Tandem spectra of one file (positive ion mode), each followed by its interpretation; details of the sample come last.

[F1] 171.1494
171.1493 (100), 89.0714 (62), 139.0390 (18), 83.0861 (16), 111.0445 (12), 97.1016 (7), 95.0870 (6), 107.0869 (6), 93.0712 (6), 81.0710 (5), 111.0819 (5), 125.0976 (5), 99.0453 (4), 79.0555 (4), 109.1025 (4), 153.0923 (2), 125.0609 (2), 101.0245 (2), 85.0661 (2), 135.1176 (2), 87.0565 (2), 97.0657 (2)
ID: C9H19N2O+; most likely C9H18N2O as [M+H]+. No structure assigned. It comes off at 0.0 min.
Possible structures for C9H18N2O [M+H]+ (probability): 3-Cyclohexyl-1,1-dimethylurea, CN(C)C(=O)NC1CCCCC1 (25%) | 1-Cyclohexyl-3-ethylurea, CCNC(=O)NC1CCCCC1 (5%) | not listed (70%)
Peak assignments: 83.0861 C6H11+ (loss of C3H8N2O) | 89.0714 C3H9N2O+ (loss of C6H10) | 97.1016 C7H13+ (loss of C2H6N2O) | 171.1493 C9H19N2O+ (precursor)

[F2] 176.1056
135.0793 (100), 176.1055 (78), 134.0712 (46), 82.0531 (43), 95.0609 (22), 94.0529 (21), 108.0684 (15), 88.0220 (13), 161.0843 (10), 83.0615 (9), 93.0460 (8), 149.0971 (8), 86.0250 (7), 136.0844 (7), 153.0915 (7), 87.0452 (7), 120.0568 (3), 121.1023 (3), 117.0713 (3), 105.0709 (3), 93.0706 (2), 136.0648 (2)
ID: Low-mass fragments fit 134.0712 C7H8N3+. No confident formula. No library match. It comes off at 0.1 min.

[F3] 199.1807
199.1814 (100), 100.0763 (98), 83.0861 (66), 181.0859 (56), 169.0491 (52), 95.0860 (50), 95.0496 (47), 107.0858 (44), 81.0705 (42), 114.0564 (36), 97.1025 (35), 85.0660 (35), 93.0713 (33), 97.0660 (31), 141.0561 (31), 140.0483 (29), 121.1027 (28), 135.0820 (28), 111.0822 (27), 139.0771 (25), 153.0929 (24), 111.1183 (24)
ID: Composition C11H23N2O+; not identified further. This ion alone may not settle the call. It comes off at 0.1 min.

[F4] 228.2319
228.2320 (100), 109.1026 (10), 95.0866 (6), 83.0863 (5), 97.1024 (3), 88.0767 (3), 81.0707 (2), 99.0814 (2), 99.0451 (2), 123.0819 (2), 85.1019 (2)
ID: Ion formula probably C14H30NO+. It comes off at 0.2 min.

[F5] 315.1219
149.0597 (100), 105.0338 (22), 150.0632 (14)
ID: Likely Diethylene glycol dibenzoate, O=C(OCCOCCOC(=O)c1ccccc1)c1ccccc1 or a close isomer (C18H18O5, [M+H]+). It comes off at 0.2 min.
Possible structures for C18H18O5 [M+H]+ (probability): Diethylene glycol dibenzoate, O=C(OCCOCCOC(=O)c1ccccc1)c1ccccc1 (42%) | not listed (58%)
Peak assignments: 105.0338 C7H5O+ | 149.0597 C9H9O2+

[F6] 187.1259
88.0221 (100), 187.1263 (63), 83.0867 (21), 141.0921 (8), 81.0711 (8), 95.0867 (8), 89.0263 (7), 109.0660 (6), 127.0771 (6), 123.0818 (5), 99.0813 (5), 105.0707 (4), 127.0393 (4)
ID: Tentatively 3-cyclohexyl-1,1-dimethylthiourea, CN(C)C(=S)NC1CCCCC1 (C9H18N2S, [M+H]+). It comes off at 0.2 min.
Possible structures for C9H18N2S [M+H]+ (probability): 3-cyclohexyl-1,1-dimethylthiourea, CN(C)C(=S)NC1CCCCC1 (64%) | not listed (36%)
Peak assignments: 88.0221 C3H6NS+ (loss of C6H13N) | 187.1263 C9H19N2S+ (precursor)

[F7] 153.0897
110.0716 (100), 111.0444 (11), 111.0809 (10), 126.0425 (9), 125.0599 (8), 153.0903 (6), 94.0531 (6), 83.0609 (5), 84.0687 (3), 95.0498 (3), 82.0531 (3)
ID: C9H13O2+; most likely C9H12O2 as [M+H]+. No structure assigned. It comes off at 0.2 min.

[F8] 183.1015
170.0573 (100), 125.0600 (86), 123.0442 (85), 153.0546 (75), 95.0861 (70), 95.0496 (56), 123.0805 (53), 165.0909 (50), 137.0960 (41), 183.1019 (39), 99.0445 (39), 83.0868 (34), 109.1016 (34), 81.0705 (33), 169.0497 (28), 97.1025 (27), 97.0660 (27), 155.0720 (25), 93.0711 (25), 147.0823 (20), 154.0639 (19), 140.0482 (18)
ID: C10H15O3+; most likely C10H14O3 as [M+H]+. No structure assigned. It comes off at 0.3 min.
Peak assignments: 81.0705 C6H9+ | 95.0496 C6H7O+ (loss of C4H8O2) | 95.0861 C7H11+ (loss of C3H4O3) | 99.0445 C5H7O2+ (loss of C5H8O) | 109.1016 C8H13+ (loss of C2H2O3) | 123.0442 C7H7O2+ (loss of C3H8O) | 125.0600 C7H9O2+ (loss of C3H6O) | 137.0960 C9H13O+ (loss of CH2O2) | 153.0546 C8H9O3+ (loss of C2H6) | 165.0909 C10H13O2+ (loss of H2O) | 183.1019 C10H15O3+ (precursor)

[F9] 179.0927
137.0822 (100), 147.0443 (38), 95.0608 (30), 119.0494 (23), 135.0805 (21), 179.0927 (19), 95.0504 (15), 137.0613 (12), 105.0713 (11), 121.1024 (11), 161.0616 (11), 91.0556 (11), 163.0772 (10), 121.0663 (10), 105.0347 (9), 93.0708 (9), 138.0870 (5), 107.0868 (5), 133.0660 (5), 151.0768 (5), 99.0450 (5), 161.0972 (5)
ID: Ion formula probably C8H11N4O+. A better scan would help confirm this. It comes off at 0.3 min.

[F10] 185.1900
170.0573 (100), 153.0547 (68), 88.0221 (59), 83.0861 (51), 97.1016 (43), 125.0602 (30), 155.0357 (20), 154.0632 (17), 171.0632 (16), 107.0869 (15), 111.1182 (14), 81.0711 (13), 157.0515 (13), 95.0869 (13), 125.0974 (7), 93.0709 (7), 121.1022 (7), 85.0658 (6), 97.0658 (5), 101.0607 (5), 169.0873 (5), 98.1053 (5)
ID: C12H25O+; most likely C12H24O as [M+H]+. No structure assigned. Much of the strong signal is not assigned to this ion. It comes off at 0.4 min.

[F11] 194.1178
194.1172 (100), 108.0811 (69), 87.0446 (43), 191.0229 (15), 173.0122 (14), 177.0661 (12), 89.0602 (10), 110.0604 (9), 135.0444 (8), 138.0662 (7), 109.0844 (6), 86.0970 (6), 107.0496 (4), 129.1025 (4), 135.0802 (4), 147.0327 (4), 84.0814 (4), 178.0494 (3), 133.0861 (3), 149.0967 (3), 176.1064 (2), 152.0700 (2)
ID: Composition C11H16NO2+; not identified further. A better scan would help confirm this. It comes off at 0.5 min.
Peak assignments: 84.0814 C5H10N+ | 86.0970 C5H12N+ | 87.0446 C4H7O2+ | 107.0496 C7H7O+ (loss of C4H9NO) | 108.0811 C7H10N+ (loss of C4H6O2) | 110.0604 C6H8NO+ (loss of C5H8O) | 135.0444 C8H7O2+ (loss of C3H9N) | 194.1172 C11H16NO2+ (precursor)

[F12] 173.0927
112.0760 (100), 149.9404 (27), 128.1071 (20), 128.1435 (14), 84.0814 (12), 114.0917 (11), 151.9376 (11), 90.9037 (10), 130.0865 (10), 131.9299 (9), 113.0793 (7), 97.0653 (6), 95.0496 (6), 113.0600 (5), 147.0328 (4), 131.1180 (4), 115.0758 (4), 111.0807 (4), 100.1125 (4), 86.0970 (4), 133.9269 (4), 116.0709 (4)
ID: C7H13N2O3+; most likely C7H12N2O3 as [M+H]+. No structure assigned. It comes off at 0.5 min.
Peak assignments: 84.0814 C5H10N+ (loss of C2H3NO3) | 95.0496 C6H7O+ (loss of CH6N2O2) | 97.0653 C6H9O+ (loss of CH4N2O2) | 112.0760 C6H10NO+ (loss of CH3NO2) | 113.0600 C6H9O2+ (loss of CH4N2O) | 114.0917 C6H12NO+ (loss of CHNO2) | 115.0758 C6H11O2+ (loss of CH2N2O) | 130.0865 C6H12NO2+ (loss of HNCO)

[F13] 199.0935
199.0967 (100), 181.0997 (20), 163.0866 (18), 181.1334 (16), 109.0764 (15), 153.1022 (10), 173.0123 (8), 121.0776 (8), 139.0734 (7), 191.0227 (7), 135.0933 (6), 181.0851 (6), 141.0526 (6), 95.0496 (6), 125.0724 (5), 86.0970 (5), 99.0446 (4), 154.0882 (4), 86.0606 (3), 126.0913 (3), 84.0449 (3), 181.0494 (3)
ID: Neutral losses: C2H4O2 to 139.0734. Low-mass fragments fit 153.1022 C8H13N2O+, 126.0913 C7H12NO+. No confident formula. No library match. It comes off at 0.5 min.

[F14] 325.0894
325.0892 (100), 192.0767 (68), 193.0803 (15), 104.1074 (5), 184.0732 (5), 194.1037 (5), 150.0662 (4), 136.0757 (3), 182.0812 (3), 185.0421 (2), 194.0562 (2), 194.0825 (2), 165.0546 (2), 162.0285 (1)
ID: Ion formula probably C13H18NaO8+. A better scan would help confirm this. It comes off at 0.6 min.

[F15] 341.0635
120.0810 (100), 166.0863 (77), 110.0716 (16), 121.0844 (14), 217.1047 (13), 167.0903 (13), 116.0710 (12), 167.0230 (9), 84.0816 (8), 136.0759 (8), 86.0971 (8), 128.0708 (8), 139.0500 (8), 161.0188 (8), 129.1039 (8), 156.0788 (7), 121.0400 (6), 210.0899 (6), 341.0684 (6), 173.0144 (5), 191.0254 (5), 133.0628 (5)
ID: Low-mass fragments fit 139.0500 C6H7N2O2+, 136.0759 C8H10NO+, 128.0708 C6H10NO2+, 120.0810 C8H10N+, 116.0710 C5H10NO2+, 86.0971 C5H12N+, 84.0816 C5H10N+. Often a marker: 120.0810 (phenylalanine immonium); isomers are possible. No confident formula. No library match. It comes off at 0.6 min.

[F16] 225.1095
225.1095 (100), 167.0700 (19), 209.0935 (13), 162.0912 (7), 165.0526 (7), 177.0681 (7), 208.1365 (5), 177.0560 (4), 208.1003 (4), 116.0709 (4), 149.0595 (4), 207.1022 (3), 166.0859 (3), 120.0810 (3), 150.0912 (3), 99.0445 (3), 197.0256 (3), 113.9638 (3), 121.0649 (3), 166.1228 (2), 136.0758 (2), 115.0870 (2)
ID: Low-mass fragments fit 120.0810 C8H10N+, 116.0709 C5H10NO2+, 115.0870 C5H11N2O+, 99.0445 C5H7O2+. Often a marker: 120.0810 (phenylalanine immonium); isomers are possible. No confident formula. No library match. It comes off at 0.6 min.

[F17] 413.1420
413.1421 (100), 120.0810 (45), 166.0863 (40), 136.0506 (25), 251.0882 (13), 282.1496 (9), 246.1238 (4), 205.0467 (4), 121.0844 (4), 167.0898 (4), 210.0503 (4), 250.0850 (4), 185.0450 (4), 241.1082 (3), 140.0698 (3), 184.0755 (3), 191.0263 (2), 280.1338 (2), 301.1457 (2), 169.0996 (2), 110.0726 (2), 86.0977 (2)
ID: Neutral losses: C6H10O5 to 251.0882. Low-mass fragments fit 120.0810 C8H10N+. Often a marker: 120.0810 (phenylalanine immonium); isomers are possible. No confident formula. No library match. It comes off at 0.6 min.

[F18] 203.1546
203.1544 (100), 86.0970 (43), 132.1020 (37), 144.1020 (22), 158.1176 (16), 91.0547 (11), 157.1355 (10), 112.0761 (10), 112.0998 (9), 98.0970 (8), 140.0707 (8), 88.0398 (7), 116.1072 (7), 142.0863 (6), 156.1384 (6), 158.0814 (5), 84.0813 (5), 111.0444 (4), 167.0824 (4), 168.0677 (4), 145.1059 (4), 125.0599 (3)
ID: Composition C13H19N2+; not identified further. A better scan would help confirm this. It comes off at 0.6 min.

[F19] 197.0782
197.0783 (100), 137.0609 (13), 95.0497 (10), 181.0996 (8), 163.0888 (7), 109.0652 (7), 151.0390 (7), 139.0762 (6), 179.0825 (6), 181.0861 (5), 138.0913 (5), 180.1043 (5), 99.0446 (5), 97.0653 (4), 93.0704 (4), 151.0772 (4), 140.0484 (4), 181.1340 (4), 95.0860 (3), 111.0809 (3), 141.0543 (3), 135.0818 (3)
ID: Low-mass fragments fit 111.0809 C7H11O+, 99.0446 C5H7O2+, 97.0653 C6H9O+, 95.0860 C7H11+. No confident formula. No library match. It comes off at 0.6 min.

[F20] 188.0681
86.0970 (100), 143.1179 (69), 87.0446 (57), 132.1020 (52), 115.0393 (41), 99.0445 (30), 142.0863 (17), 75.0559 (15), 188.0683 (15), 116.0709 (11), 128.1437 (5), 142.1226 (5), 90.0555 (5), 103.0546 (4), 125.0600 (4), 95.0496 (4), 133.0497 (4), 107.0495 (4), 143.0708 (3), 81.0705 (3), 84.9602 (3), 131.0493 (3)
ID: Composition C9H11NNaO2+; not identified further. This ion alone may not settle the call. Much of the strong signal is not assigned to this ion. It comes off at 0.6 min.

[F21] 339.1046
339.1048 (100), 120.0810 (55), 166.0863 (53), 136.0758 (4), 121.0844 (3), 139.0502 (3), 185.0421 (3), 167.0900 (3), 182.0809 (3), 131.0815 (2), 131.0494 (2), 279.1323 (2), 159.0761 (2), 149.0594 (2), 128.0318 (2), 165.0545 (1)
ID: Low-mass fragments fit 139.0502 C6H7N2O2+, 136.0758 C8H10NO+, 120.0810 C8H10N+. Often a marker: 120.0810 (phenylalanine immonium); isomers are possible. Formula candidates: C12H15N6O6+ 0.10. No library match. It comes off at 0.6 min.

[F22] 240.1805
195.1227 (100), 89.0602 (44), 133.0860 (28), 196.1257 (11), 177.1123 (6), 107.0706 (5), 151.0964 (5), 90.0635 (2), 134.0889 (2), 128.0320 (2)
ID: Likely 3,6,9,12-Tetraoxatetradecan-1-ol, CCOCCOCCOCCOCCO (C10H22O5, [M+NH4]+). It comes off at 0.6 min.
Possible structures for C10H22O5 [M+NH4]+ (probability): 3,6,9,12-Tetraoxatetradecan-1-ol, CCOCCOCCOCCOCCO (73%) | not listed (27%)
Peak assignments: 89.0602 C4H9O2+ | 107.0706 C4H11O3+ | 151.0964 C6H15O4+ (loss of C4H11NO) | 177.1123 C8H17O4+ (loss of C2H9NO) | 195.1227 C8H19O5+ (loss of C2H7N)

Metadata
Listed for the study as a whole: Homo sapiens, environmental samples
Acquired on: Orbitrap (Q-Exactive)
Preparation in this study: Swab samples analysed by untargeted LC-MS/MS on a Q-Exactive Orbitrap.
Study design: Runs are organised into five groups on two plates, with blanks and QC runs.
Material: swab
